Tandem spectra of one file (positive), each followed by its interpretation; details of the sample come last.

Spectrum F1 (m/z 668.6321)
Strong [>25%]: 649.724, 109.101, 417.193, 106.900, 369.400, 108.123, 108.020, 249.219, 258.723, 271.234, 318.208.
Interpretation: Tentative composition C45H82NO2+. RT = 73.2 min

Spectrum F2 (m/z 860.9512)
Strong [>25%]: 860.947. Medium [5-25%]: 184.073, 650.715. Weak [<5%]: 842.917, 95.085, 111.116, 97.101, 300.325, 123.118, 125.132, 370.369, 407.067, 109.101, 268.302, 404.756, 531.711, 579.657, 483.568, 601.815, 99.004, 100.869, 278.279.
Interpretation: Small ions: 125.132 C9H17+, 123.118 C9H15+, 111.116 C8H15+, 109.101 C8H13+, 97.101 C7H13+, 95.085 C7H11+. No confident formula. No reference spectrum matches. RT = 73.7 min

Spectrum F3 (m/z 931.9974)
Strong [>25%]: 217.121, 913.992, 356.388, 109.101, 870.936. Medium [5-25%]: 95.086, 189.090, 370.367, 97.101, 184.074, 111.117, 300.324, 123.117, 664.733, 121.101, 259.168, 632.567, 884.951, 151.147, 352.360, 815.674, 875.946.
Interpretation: Small ions: 123.117 C9H15+, 121.101 C9H13+, 111.117 C8H15+, 109.101 C8H13+, 97.101 C7H13+, 95.086 C7H11+. No confident formula. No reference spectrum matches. RT = 73.5 min

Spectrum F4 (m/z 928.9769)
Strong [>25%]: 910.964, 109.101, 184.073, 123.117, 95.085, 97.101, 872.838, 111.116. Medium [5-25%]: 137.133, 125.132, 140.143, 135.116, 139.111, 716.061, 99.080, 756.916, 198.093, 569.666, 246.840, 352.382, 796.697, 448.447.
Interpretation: Neutral losses: H2O to 910.964. Small ions: 140.143 C9H18N+, 137.133 C10H17+, 125.132 C9H17+, 123.117 C9H15+, 111.116 C8H15+, 109.101 C8H13+, 97.101 C7H13+, 95.085 C7H11+. No confident formula. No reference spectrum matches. RT = 73.2 min

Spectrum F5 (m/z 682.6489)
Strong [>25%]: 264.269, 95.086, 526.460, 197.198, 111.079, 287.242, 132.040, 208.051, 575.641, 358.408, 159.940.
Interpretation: Tentative composition C46H84NO2+. RT = 73.4 min

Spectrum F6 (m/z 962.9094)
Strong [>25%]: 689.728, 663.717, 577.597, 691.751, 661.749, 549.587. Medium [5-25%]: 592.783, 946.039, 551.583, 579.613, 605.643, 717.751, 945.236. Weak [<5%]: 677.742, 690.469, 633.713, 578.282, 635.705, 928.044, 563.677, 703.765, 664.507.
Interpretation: Tentative composition C61H120NO6+. RT = 73.6 min

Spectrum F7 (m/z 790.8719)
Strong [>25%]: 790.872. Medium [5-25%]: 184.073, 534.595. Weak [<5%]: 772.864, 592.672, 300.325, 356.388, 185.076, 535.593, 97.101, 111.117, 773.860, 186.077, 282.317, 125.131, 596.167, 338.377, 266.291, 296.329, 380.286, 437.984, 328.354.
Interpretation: Neutral losses: H2O to 772.864. Small ions: 111.117 C8H15+, 97.101 C7H13+. No confident formula. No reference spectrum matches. RT = 73.6 min

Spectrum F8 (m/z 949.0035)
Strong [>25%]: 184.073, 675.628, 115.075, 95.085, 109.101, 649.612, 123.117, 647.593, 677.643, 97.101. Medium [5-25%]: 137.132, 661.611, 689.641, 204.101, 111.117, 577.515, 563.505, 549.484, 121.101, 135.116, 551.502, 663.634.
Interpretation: Small ions: 137.132 C10H17+, 135.116 C10H15+, 123.117 C9H15+, 121.101 C9H13+, 111.117 C8H15+, 109.101 C8H13+, 97.101 C7H13+, 95.085 C7H11+. No confident formula. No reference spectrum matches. RT = 73.1 min

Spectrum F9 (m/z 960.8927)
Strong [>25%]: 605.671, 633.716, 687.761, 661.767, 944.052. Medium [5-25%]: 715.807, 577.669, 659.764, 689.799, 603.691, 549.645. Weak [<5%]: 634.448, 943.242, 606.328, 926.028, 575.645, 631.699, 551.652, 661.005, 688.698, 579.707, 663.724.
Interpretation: Tentative composition C61H118NO6+. RT = 72.9 min

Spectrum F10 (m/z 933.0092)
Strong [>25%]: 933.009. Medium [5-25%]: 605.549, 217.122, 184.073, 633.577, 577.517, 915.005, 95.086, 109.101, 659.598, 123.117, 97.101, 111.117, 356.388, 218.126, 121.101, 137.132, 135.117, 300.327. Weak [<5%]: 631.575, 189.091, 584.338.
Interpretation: Small ions: 135.117 C10H15+, 123.117 C9H15+, 121.101 C9H13+, 111.117 C8H15+, 109.101 C8H13+, 97.101 C7H13+, 95.086 C7H11+. No confident formula. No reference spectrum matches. RT = 73.3 min

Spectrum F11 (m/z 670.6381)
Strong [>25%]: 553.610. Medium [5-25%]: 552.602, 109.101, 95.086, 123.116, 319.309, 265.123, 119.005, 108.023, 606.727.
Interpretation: Tentative composition C45H82NO2+. What was isolated is the M+2 isotope of that ion. RT = 72.8 min

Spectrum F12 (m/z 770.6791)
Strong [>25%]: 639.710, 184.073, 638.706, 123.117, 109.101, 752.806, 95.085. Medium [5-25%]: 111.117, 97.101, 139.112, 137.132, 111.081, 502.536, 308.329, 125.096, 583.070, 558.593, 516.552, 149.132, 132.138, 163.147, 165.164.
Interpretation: Small ions: 165.164 C12H21+, 149.132 C11H17+, 132.138 C7H18NO+, 123.117 C9H15+, 111.117 C8H15+, 109.101 C8H13+, 97.101 C7H13+, 95.085 C7H11+. No confident formula. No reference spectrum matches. RT = 72.6 min

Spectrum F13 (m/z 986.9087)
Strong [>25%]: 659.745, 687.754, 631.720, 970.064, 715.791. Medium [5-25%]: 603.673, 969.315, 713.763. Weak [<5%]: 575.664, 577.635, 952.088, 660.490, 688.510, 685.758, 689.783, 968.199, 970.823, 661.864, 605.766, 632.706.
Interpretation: Tentative composition C63H120NO6+. This scan alone may not settle the call. RT = 72.9 min

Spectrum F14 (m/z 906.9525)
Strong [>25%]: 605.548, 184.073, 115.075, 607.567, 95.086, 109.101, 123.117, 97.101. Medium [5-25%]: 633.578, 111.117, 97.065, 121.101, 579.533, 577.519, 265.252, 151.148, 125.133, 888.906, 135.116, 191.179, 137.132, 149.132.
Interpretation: Small ions: 151.148 C11H19+, 149.132 C11H17+, 137.132 C10H17+, 135.116 C10H15+, 125.133 C9H17+, 123.117 C9H15+, 121.101 C9H13+, 111.117 C8H15+, 109.101 C8H13+, 97.101 C7H13+, 95.086 C7H11+. No confident formula. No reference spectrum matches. RT = 72.8 min

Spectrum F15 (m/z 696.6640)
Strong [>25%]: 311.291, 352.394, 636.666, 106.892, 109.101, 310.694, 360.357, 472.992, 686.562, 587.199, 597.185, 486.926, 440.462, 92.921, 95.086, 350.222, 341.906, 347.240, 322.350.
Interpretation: Tentative composition C47H86NO2+. RT = 73.7 min

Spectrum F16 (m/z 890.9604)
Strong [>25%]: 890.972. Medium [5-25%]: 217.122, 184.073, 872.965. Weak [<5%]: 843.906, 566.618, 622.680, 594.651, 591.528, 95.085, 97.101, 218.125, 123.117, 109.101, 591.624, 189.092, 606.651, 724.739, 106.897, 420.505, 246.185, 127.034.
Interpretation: Small ions: 123.117 C9H15+, 109.101 C8H13+, 97.101 C7H13+, 95.085 C7H11+. No confident formula. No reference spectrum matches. RT = 72.7 min

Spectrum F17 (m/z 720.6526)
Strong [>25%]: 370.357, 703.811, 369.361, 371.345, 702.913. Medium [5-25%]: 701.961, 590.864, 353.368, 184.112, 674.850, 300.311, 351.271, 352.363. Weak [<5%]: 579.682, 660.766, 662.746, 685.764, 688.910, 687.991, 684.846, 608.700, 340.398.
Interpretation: Tentative composition C45H86NO5+. This scan alone may not settle the call. Confidence 0.70. RT = 72.6 min.
Assigned peaks: 184.112 C13H14N+ | 370.357 C27H46+•

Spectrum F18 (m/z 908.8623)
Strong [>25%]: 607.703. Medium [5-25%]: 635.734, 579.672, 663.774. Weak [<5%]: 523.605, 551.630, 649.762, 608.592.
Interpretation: The ion is C57H114NO6+. RT = 73.0 min

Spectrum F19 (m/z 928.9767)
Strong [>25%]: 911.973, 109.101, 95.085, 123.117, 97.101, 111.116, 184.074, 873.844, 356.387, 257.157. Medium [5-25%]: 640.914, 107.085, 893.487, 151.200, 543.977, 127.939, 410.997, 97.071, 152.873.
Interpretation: Small ions: 123.117 C9H15+, 111.116 C8H15+, 109.101 C8H13+, 107.085 C8H11+, 97.101 C7H13+, 95.085 C7H11+. No confident formula. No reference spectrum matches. RT = 73.1 min

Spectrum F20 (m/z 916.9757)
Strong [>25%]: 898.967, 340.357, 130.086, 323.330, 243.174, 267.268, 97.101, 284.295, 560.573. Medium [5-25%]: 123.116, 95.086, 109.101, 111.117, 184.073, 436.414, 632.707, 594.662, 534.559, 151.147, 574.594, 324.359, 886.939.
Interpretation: Neutral losses: H2O to 898.967. Small ions: 123.116 C9H15+, 111.117 C8H15+, 109.101 C8H13+, 97.101 C7H13+, 95.086 C7H11+. No confident formula. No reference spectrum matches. RT = 73.3 min

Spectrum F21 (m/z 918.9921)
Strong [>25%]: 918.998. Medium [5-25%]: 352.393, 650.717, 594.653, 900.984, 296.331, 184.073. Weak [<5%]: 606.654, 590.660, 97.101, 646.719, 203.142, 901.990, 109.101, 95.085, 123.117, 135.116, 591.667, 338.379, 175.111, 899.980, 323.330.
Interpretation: Neutral losses: H2O to 900.984. Small ions: 135.116 C10H15+, 123.117 C9H15+, 109.101 C8H13+, 97.101 C7H13+, 95.085 C7H11+. No confident formula. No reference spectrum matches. RT = 73.4 min

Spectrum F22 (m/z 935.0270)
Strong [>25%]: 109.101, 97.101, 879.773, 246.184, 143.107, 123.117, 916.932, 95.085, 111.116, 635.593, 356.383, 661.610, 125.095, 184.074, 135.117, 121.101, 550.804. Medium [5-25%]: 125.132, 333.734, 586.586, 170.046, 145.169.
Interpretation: Small ions: 145.169 C8H21N2+, 135.117 C10H15+, 125.132 C9H17+, 123.117 C9H15+, 121.101 C9H13+, 111.116 C8H15+, 109.101 C8H13+, 97.101 C7H13+, 95.085 C7H11+. No confident formula. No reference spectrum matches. RT = 73.5 min

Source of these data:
Sample origin: Homo sapiens
Acquired on: LTQ Orbitrap Velos
Run details: material: primary lung fibroblasts; treatment: mock infection (control); method: lipidomics LC-MS/MS, HSST3 column, positive mode; time: 36 h
Dataset: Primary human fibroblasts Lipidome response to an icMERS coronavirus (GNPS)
